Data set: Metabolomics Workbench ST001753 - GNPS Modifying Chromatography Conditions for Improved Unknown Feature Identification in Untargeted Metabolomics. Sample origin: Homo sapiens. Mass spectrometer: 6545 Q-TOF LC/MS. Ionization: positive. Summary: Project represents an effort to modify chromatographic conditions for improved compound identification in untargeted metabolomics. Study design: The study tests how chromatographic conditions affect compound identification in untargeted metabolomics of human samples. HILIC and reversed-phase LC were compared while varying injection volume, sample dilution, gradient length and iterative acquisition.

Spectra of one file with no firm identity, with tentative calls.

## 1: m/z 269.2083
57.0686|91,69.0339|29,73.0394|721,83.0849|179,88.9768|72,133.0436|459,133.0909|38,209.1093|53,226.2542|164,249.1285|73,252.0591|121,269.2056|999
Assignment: No confident match or formula.

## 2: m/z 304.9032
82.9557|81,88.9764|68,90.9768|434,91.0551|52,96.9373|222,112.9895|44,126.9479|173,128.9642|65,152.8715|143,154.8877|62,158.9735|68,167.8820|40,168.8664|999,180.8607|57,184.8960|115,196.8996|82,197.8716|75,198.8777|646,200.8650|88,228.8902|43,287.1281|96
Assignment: Likely inorganic or metal-containing ion. Estimated probability 0.80.

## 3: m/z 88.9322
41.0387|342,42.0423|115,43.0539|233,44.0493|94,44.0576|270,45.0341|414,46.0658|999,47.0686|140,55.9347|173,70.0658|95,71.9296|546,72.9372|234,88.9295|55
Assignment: Reads as iron adduct ion (FeHO2+). Estimated probability 0.97.

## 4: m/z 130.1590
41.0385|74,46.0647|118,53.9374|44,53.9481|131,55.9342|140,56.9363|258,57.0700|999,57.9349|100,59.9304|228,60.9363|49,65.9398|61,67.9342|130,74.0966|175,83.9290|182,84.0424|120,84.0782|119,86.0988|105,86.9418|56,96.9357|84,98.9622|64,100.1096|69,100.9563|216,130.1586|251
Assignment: Ion formula C8H20N+; adduct and structure open.

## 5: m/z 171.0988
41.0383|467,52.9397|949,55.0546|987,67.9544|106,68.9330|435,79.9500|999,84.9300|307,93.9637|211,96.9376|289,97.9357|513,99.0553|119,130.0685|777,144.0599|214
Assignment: Low-mass fragments fit 99.0553 C4H7N2O+.

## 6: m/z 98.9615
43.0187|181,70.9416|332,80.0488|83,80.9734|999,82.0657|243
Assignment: Likely inorganic or metal-containing ion. Estimated probability 0.80.

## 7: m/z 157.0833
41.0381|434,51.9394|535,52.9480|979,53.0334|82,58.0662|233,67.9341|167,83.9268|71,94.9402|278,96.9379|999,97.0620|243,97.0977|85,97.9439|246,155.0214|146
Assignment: Likely inorganic or metal-containing ion. Estimated probability 0.80.

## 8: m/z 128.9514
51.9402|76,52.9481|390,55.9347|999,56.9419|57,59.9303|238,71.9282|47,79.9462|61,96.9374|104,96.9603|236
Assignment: Likely inorganic or metal-containing ion. Estimated probability 0.80.
